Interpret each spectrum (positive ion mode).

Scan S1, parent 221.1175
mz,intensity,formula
221.116,100,C13H17O3+ (precursor)
165.054,32,C9H9O3+ (loss of C4H8)
179.106,29,C11H15O2+ (loss of C2H2O)
161.096,6,C11H13O+ (loss of C2H4O2)
203.107,6,C13H15O2+ (loss of H2O)
175.112,6,
203.070,5,
193.087,4,
175.075,4,C11H11O2+ (loss of C2H6O)
137.060,4,C8H9O2+ (loss of C5H8O)
193.122,4,C12H17O2+ (loss of CO)
121.065,4,C8H9O+
151.075,4,C9H11O2+ (loss of C4H6O)
179.070,3,C10H11O3+ (loss of C3H6)
133.101,3,C10H13+ (loss of C3H4O3)
161.060,3,C10H9O2+ (loss of C3H8O)
147.081,3,C10H11O+ (loss of C3H6O2)
203.143,3,
185.154,2,
193.158,2,
119.085,2,C9H11+
179.195,2,
Result: Likely formula C13H16O3 ([M+H]+, ion C13H17O3+). Retention 2 s.

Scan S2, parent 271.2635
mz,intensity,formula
271.262,100,C17H35O2+ (precursor)
103.075,11,C5H11O2+
117.091,8,C6H13O2+
95.086,6,C7H11+
57.070,5,C4H9+
71.085,5,C5H11+
97.101,4,C7H13+
69.066,3,
263.040,3,
171.188,3,
123.037,3,
220.785,3,
205.057,3,
81.081,3,
107.927,3,
157.038,3,
111.060,3,
164.826,3,
66.001,2,
Result: Ion formula probably C17H35O2+. Retention 2 s.

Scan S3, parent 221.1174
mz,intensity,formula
221.116,100,C13H17O3+ (precursor)
165.054,33,C9H9O3+ (loss of C4H8)
179.106,29,C11H15O2+ (loss of C2H2O)
203.106,8,C13H15O2+ (loss of H2O)
175.113,8,
175.076,7,
193.122,6,C12H17O2+ (loss of CO)
161.097,5,
179.070,5,C10H11O3+ (loss of C3H6)
147.081,5,C10H11O+ (loss of C3H6O2)
203.144,4,
121.065,4,C8H9O+
165.092,4,
153.092,4,
203.071,4,
193.086,4,
137.060,3,
157.102,3,
161.060,3,C10H9O2+ (loss of C3H8O)
133.101,3,C10H13+ (loss of C3H4O3)
119.086,3,C9H11+
140.111,3,
Result: Likely formula C13H16O3 ([M+H]+, ion C13H17O3+). This scan alone may not settle the call. Retention 3 s.

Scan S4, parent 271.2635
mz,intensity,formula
271.262,100,C17H35O2+ (precursor)
103.075,9,C5H11O2+
117.091,8,C6H13O2+
121.101,7,C9H13+
83.086,7,C6H11+
57.070,6,C4H9+
97.101,6,C7H13+
173.917,5,
107.085,5,C8H11+
97.064,4,C6H9O+
211.111,4,
110.971,4,
69.070,4,C5H9+
71.085,3,C5H11+
93.071,3,
131.106,3,C7H15O2+
206.760,3,
124.953,3,
61.902,3,
64.970,3,
54.988,3,
61.076,3,
Result: Likely formula C17H34O2 ([M+H]+, ion C17H35O2+). Retention 4 s.
Chance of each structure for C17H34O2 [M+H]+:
  0.22 Methyl hexadecanoate, CCCCCCCCCCCCCCCC(=O)OC
  0.78 something else

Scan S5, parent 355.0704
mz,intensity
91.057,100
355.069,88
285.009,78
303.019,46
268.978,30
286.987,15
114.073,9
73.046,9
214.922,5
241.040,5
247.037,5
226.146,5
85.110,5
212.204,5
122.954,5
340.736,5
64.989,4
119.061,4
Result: Reads as siloxane background ion. This scan alone may not settle the call. Retention 7 s.

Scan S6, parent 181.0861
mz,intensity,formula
181.085,100,C10H13O3+ (precursor)
135.080,19,C9H11O+ (loss of CH2O2)
153.054,15,C8H9O3+ (loss of C2H4)
139.074,12,C8H11O2+ (loss of C2H2O)
163.038,11,
153.090,10,C9H13O2+ (loss of CO)
163.075,10,C10H11O2+ (loss of H2O)
135.043,9,C8H7O2+ (loss of C2H6O)
163.110,8,
121.064,8,C8H9O+ (loss of C2H4O2)
121.100,7,
135.116,7,
107.085,6,C8H11+ (loss of C2H2O3)
125.059,6,C7H9O2+ (loss of C3H4O)
93.069,4,C7H9+ (loss of C3H4O3)
68.925,3,
97.085,3,
66.043,3,
Result: Likely formula C10H12O3 ([M+H]+, ion C10H13O3+). Retention 9 s.

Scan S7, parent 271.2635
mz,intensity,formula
271.262,100,C17H35O2+ (precursor)
103.075,12,C5H11O2+
117.090,11,C6H13O2+
71.085,7,C5H11+
83.085,6,C6H11+
97.101,5,C7H13+
229.122,5,
166.121,3,
85.100,3,C6H13+
57.070,3,C4H9+
131.107,3,C7H15O2+
116.016,3,
207.063,3,
68.978,3,
121.101,3,C9H13+
155.056,3,
137.142,3,
72.002,3,
61.982,3,
Result: Likely formula C17H34O2 ([M+H]+, ion C17H35O2+). Retention 15 s.
Chance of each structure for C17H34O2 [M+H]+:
  0.07 Methyl hexadecanoate, CCCCCCCCCCCCCCCC(=O)OC
  0.05 Ethyl pentadecanoate, CCCCCCCCCCCCCCC(=O)OCC
  0.88 something else

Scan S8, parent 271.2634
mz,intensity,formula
271.262,100,C17H35O2+ (precursor)
103.075,14,C5H11O2+
117.090,11,C6H13O2+
85.100,6,C6H13+
71.085,6,C5H11+
144.096,3,
101.059,3,C5H9O2+
101.140,3,
148.170,3,
104.915,3,
135.116,3,C10H15+
Result: Likely formula C17H34O2 ([M+H]+, ion C17H35O2+). Retention 17 s.
Chance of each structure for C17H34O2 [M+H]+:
  0.20 Ethyl pentadecanoate, CCCCCCCCCCCCCCC(=O)OCC
  0.04 Methyl hexadecanoate, CCCCCCCCCCCCCCCC(=O)OC
  0.76 something else

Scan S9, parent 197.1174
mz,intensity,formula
197.117,100,C11H17O3+ (precursor)
179.106,57,C11H15O2+ (loss of H2O)
135.116,19,C10H15+ (loss of CH2O3)
151.075,15,C9H11O2+ (loss of C2H6O)
137.060,12,C8H9O2+ (loss of C3H8O)
161.096,12,C11H13O+ (loss of 2 H2O)
123.081,9,C8H11O+ (loss of C3H6O2)
151.112,7,C10H15O+ (loss of CH2O2)
179.070,4,
137.096,4,C9H13O+ (loss of C2H4O2)
133.101,4,C10H13+ (loss of CH2O2 + H2O)
64.917,4,
168.790,4,
123.043,4,C7H7O2+ (loss of C4H10O)
76.893,4,
172.013,4,
105.938,4,
63.943,4,
141.092,4,
59.916,4,
164.124,4,
93.086,4,
Result: [M+H]+ of C11H16O3; probably Loliolide, CC1(C)CC(O)CC2(C)OC(=O)C=C12 or a near isomer. Retention 20 s.
Chance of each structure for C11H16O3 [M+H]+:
  0.44 Loliolide, CC1(C)CC(O)CC2(C)OC(=O)C=C12
  0.56 something else

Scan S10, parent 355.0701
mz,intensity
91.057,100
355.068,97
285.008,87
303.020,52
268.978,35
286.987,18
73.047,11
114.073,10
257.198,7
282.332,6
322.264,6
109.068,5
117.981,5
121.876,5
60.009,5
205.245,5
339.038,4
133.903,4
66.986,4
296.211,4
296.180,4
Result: Reads as siloxane background ion. Retention 20 s.

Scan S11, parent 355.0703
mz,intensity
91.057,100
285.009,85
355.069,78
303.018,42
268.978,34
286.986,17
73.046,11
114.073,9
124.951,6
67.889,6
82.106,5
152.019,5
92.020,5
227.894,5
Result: Reads as siloxane background ion. This scan alone may not settle the call. Retention 22 s.

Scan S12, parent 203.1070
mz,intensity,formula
203.106,100,C13H15O2+ (precursor)
161.096,23,C11H13O+ (loss of C2H2O)
175.111,11,C12H15O+ (loss of CO)
175.074,11,C11H11O2+ (loss of C2H4)
185.095,5,C13H13O+ (loss of H2O)
185.059,5,
181.100,3,
157.100,3,
161.059,2,C10H9O2+ (loss of C3H6)
194.069,2,
147.081,2,C10H11O+ (loss of C3H4O)
86.995,2,
157.064,2,C11H9O+ (loss of C2H6O)
89.861,2,
95.034,2,
136.129,2,
62.084,2,
50.001,2,
102.056,2,
60.936,2,
Result: Likely formula C13H14O2 ([M+H]+, ion C13H15O2+). This scan alone may not settle the call. Retention 26 s.
Chance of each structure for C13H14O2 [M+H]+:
  0.24 octadecanoyl-[ACP], C=C(C)C1Cc2cc(C(C)=O)ccc2O1
  0.04 CC(C)=C1C2C=CC1C1C(O)=CC(=O)C21
  0.03 CC(=O)c1ccc2c(c1)C=CC(C)(C)O2
  0.69 something else

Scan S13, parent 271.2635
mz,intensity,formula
271.262,100,C17H35O2+ (precursor)
117.090,12,C6H13O2+
103.075,10,C5H11O2+
71.085,6,C5H11+
97.101,4,C7H13+
95.085,4,C7H11+
199.073,3,
125.875,3,
74.951,3,
83.085,3,C6H11+
194.819,3,
115.075,3,C6H11O2+
107.085,3,C8H11+
71.903,3,
Result: Likely formula C17H34O2 ([M+H]+, ion C17H35O2+). Retention 28 s.
Chance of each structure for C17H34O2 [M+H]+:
  0.15 Methyl hexadecanoate, CCCCCCCCCCCCCCCC(=O)OC
  0.85 something else

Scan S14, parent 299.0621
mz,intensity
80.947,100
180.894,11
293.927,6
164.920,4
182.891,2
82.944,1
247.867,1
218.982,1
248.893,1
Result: Reads as inorganic or metal-containing ion. Retention 34 s.

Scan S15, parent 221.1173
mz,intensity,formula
221.115,100,C13H17O3+ (precursor)
165.054,29,C9H9O3+ (loss of C4H8)
179.106,27,C11H15O2+ (loss of C2H2O)
203.105,11,C13H15O2+ (loss of H2O)
175.111,6,C12H15O+ (loss of CH2O2)
161.095,6,C11H13O+ (loss of C2H4O2)
161.059,4,C10H9O2+ (loss of C3H8O)
193.123,4,
203.071,3,
175.076,3,
161.133,3,
137.061,3,
147.081,3,C10H11O+ (loss of C3H6O2)
193.086,3,
133.102,3,C10H13+ (loss of C3H4O3)
189.092,2,
203.145,2,
163.076,2,C10H11O2+ (loss of C3H6O)
147.117,2,C11H15+ (loss of C2H2O3)
197.993,2,
189.055,2,
197.910,1,
Result: The ion is C13H17O3+. This scan alone may not settle the call. Retention 45 s.

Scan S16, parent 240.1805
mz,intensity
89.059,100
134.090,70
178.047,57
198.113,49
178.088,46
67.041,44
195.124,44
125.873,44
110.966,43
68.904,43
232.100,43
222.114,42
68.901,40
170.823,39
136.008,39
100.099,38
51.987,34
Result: The ion is C10H26NO5+. This scan alone may not settle the call. Retention 46 s.

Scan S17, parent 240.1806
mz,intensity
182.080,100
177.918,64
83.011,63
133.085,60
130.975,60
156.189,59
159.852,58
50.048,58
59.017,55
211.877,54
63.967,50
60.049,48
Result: The ion is C10H26NO5+. This scan alone may not settle the call. Retention 48 s.

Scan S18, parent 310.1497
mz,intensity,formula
218.102,100,C9H16NO5+ (loss of C3H8O3)
158.081,89,C7H12NO3+
148.096,60,C6H14NO3+
292.081,25,
144.065,24,C6H10NO3+
103.038,21,C4H7O3+
130.086,18,C6H12NO2+
293.112,17,
292.125,13,
213.123,12,
264.085,10,
246.076,10,
74.060,9,C3H8NO+
190.106,9,C8H16NO4+
251.066,9,
251.102,7,
292.157,6,
207.076,6,
246.113,6,
166.085,6,C9H12NO2+
248.091,6,
265.117,5,
Result: Likely formula C12H23NO8 ([M+H]+, ion C12H24NO8+). Retention 57 s.
Chance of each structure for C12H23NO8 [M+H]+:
  0.07 COC1OC(CC2(CO)NCC(O)C2O)C(O)C(O)C1O
  0.05 COC1OC(CN2CC(O)C(O)C2CO)C(O)C(O)C1O
  0.88 something else

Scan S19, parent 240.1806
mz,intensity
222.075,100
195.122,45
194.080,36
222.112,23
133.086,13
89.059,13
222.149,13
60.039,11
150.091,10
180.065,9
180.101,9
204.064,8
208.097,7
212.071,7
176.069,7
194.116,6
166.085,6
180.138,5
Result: The ion is C10H26NO5+. This scan alone may not settle the call. Retention 58 s.

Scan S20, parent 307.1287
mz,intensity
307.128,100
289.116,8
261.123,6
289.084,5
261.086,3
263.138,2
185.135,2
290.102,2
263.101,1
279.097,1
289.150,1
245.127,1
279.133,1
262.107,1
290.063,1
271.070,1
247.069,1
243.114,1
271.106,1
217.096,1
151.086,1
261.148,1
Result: The ion is C15H19N2O5+. Retention 59 s.

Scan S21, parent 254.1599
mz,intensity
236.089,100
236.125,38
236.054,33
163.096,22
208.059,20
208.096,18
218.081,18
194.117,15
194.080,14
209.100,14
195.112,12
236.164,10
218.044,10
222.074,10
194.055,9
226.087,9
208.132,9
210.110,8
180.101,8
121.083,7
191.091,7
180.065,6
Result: Precursor loses C2H7N to 209.100, C3H9NO2 to 163.096. Low-mass fragments fit 163.096 C7H15O4+. Retention 62 s.

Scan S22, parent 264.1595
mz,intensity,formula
264.158,100,C15H22NO3+ (precursor)
144.065,10,C6H10NO3+
190.071,2,
246.074,1,
246.110,1,
218.081,1,
246.149,1,
236.091,1,
Result: The ion is C15H22NO3+. This scan alone may not settle the call. Retention 64 s.

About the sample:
Source given for the study: environmental samples
Instrument: LTQ Orbitrap Elite
Study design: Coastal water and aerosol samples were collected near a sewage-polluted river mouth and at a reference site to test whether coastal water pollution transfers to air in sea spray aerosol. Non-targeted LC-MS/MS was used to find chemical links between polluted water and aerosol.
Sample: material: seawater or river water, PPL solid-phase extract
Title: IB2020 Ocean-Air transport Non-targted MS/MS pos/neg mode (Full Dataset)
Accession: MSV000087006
